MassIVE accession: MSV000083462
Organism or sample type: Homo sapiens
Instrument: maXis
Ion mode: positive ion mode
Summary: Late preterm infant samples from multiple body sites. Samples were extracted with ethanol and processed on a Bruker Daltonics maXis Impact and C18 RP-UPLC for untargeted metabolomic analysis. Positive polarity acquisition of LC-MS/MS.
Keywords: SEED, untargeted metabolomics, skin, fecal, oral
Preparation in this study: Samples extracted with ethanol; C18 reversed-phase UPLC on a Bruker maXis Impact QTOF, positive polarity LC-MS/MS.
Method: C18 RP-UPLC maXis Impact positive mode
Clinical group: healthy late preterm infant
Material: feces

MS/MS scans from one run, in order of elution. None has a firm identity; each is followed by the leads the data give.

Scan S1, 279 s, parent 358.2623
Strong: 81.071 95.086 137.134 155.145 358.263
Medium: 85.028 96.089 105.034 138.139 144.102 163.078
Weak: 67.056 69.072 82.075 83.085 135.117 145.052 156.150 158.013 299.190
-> Ion C19H36NO5+, likely [M+H]+ of C19H35NO5; structure open.
Peaks:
- m/z 358.263 C19H36NO5+ precursor
- m/z 155.145 C10H19O+
- m/z 145.052 C6H9O4+
- m/z 144.102 C7H14NO2+
- m/z 137.134 C10H17+
- m/z 135.117 C10H15+
- m/z 105.034 C7H5O+
- m/z 95.086 C7H11+
- m/z 85.028 C4H5O2+
- m/z 81.071 C6H9+

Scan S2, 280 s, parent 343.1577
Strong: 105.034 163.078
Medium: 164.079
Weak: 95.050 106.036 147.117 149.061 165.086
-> Tentatively Di(propylene glycol) dibenzoate, CC(COCC(C)OC(=O)c1ccccc1)OC(=O)c1ccccc1 or a related isomer (C20H22O5, [M+H]+). This scan alone may not settle the call.
Peaks:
- m/z 149.061 C9H9O2+
- m/z 105.034 C7H5O+
Possible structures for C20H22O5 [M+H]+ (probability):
- Di(propylene glycol) dibenzoate, CC(COCC(C)OC(=O)c1ccccc1)OC(=O)c1ccccc1 (0.33)
- 2-(2-benzoyloxypropoxy)propyl benzoate, CC(COC(=O)c1ccccc1)OCC(C)OC(=O)c1ccccc1 (0.20)
- 3-(3-benzoyloxypropoxy)propyl benzoate, O=C(OCCCOCCCOC(=O)c1ccccc1)c1ccccc1 (0.10)
- none of these (0.37)

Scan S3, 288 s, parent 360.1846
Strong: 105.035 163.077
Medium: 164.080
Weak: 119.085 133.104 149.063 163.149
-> Tentatively Di(propylene glycol) dibenzoate, CC(COCC(C)OC(=O)c1ccccc1)OC(=O)c1ccccc1 (C20H22O5, [M+NH4]+). Likely class: Benzene and substituted derivatives.
Peaks:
- m/z 163.077 C10H11O2+
- m/z 105.035 C7H5O+
Possible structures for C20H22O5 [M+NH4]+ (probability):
- Di(propylene glycol) dibenzoate, CC(COCC(C)OC(=O)c1ccccc1)OC(=O)c1ccccc1 (0.63)
- 2-(2-benzoyloxypropoxy)propyl benzoate, CC(COC(=O)c1ccccc1)OCC(C)OC(=O)c1ccccc1 (0.14)
- 2-(1-benzoyloxypropan-2-yloxy)propyl benzoate, CC(COC(=O)c1ccccc1)OC(C)COC(=O)c1ccccc1 (0.06)
- 3-(3-benzoyloxypropoxy)propyl benzoate, O=C(OCCCOCCCOC(=O)c1ccccc1)c1ccccc1 (0.04)
- none of these (0.13)

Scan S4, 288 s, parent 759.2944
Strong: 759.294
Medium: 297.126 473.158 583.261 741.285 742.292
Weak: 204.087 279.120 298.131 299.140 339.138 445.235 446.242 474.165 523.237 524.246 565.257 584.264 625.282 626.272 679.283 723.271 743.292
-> Ion C39H43N4O12+, likely [M+H]+ of C39H42N4O12; structure open. Likely class: Tetrapyrroles and derivatives.
Peaks:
- m/z 759.294 C39H43N4O12+ precursor
- m/z 741.285 C39H41N4O11+
- m/z 723.271 C39H39N4O10+
- m/z 299.140 C17H19N2O3+
- m/z 204.087 C8H14NO5+

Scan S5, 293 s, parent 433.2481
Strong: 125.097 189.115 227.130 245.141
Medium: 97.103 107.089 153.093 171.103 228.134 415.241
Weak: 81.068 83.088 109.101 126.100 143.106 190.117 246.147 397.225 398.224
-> Likely magnesium adduct ion: MgC18H39N3O5S+.

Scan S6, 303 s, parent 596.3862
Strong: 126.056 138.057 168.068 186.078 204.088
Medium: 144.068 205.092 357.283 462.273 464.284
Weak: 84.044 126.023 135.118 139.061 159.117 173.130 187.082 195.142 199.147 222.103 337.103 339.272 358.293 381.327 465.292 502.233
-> Tentatively CC(=O)NC1C(OC2CC3C4CCC(C(C)CCC(=O)O)C4(C)CCC3C3(C)CCC(O)CC23)OC(CO)C(O)C1O or a related isomer (C32H53NO9, [M+H]+).
Peaks:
- m/z 462.273 C22H40NO9+
- m/z 358.293 C20H40NO4+
- m/z 357.283 C24H37O2+
- m/z 339.272 C24H35O+
- m/z 204.088 C8H14NO5+
- m/z 199.147 C15H19+
- m/z 186.078 C8H12NO4+
- m/z 168.068 C8H10NO3+
- m/z 144.068 C6H10NO3+
- m/z 138.057 C7H8NO2+
- m/z 135.118 C10H15+
- m/z 126.056 C6H8NO2+
- m/z 84.044 C4H6NO+
Possible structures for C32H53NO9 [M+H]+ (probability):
- CC(=O)NC1C(OC2CC3C4CCC(C(C)CCC(=O)O)C4(C)CCC3C3(C)CCC(O)CC23)OC(CO)C(O)C1O (0.11)
- CC(=O)NC1C(OC2CCC3(C)C(C2)CC(O)C2C3CCC3(C)C(C(C)CCC(=O)O)CCC23)OC(CO)C(O)C1O (0.08)
- CC(=O)NC1C(OC2CC3CC(O)CCC3(C)C3CCC4(C)C(C(C)CCC(=O)O)CCC4C23)OC(CO)C(O)C1O (0.05)
- CC(=O)NC1C(OC2CCC3(C)C(CCC4C3CC(O)C3(C)C(C(C)CCC(=O)O)CCC43)C2)OC(CO)C(O)C1O (0.05)
- CC(=O)NC1C(OC2CCC3(C)C(C2)C(O)CC2C4CCC(C(C)CCC(=O)O)C4(C)CCC23)OC(CO)C(O)C1O (0.04)
- none of these (0.67)

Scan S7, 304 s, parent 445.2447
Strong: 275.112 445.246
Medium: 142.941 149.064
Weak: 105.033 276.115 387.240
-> Ion C20H38NaO9+, likely [M+Na]+ of C20H38O9; structure open. This ion alone may not settle the call.

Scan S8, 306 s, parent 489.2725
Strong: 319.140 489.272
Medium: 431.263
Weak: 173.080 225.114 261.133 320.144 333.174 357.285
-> Ion C22H42NaO10+, likely [M+Na]+ of C22H42O10; structure open. This scan alone may not settle the call.
Peaks:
- m/z 489.272 C22H42NaO10+ precursor
- m/z 225.114 C12H17O4+
